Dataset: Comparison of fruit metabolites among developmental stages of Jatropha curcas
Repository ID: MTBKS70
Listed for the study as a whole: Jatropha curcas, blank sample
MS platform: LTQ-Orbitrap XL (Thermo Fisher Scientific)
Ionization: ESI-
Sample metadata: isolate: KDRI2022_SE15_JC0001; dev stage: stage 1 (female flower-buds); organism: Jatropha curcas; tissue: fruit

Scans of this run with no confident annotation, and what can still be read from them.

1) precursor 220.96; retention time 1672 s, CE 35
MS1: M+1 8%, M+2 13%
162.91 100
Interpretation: Ion formula probably C8H5Cl2O3-. What was isolated is the M+2 isotope of that ion.

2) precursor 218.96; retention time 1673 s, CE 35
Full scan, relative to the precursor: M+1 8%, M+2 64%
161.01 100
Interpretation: Ion formula probably C8H5Cl2O3-. A better scan would help confirm this.

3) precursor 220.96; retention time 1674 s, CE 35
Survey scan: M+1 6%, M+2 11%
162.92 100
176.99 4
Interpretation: The ion is C8H5Cl2O3-. What was isolated is the M+2 isotope of that ion.

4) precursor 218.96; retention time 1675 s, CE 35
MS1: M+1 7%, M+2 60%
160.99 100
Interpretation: The ion is C8H5Cl2O3-. A better scan would help confirm this.

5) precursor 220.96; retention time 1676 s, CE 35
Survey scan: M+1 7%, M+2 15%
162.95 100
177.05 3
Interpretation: The ion is C8H5Cl2O3-. What was isolated is the M+2 isotope of that ion.

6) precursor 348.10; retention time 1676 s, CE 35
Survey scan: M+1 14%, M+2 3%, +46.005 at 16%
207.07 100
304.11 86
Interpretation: Ion formula probably C16H18N3O4S-. A better scan would help confirm this.

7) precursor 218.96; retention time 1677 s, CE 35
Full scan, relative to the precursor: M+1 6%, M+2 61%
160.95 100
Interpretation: The ion is C8H5Cl2O3-.

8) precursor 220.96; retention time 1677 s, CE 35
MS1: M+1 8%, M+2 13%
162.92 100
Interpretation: The ion is C8H5Cl2O3-. What was isolated is the M+2 isotope of that ion.

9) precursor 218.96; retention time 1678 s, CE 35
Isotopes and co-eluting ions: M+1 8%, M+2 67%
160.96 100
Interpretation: The ion is C8H5Cl2O3-. A better scan would help confirm this.

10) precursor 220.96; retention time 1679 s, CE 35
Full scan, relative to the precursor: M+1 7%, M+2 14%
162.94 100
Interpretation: Ion formula probably C8H5Cl2O3-. What was isolated is the M+2 isotope of that ion.

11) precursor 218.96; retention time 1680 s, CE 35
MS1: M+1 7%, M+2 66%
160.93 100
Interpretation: Ion formula probably C8H5Cl2O3-.

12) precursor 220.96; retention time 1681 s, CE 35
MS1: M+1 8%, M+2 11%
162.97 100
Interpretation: Ion formula probably C8H5Cl2O3-. What was isolated is the M+2 isotope of that ion.

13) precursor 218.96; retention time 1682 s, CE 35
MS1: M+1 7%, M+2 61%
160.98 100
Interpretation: Ion formula probably C8H5Cl2O3-.

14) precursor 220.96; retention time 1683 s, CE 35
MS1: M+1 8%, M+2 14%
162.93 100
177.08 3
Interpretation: The ion is C8H5Cl2O3-. What was isolated is the M+2 isotope of that ion.

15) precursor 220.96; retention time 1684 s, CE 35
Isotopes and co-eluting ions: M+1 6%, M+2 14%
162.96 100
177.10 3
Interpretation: The ion is C8H5Cl2O3-. What was isolated is the M+2 isotope of that ion.
